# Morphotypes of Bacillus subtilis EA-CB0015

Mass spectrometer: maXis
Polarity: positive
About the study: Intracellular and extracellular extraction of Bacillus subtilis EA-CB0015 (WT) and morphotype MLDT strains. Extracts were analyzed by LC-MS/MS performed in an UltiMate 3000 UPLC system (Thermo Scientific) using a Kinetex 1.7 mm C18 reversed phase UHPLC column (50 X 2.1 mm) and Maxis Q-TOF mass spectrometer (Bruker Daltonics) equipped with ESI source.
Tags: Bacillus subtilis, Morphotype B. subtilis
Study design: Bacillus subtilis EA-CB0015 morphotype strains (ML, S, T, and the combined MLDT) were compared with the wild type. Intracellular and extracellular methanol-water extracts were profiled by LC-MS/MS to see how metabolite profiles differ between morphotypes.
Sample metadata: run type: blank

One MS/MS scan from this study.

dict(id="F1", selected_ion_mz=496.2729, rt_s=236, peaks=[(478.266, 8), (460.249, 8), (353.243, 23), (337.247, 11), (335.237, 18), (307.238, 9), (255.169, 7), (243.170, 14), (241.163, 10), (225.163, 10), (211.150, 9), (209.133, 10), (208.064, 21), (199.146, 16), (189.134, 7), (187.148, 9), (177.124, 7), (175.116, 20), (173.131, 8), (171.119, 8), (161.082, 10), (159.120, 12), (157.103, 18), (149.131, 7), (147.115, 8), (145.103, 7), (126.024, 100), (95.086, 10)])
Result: C26H42NO6S+; most likely C26H41NO6S as [M+H]+. No structure assigned. Much of the strong signal is not assigned to this ion.
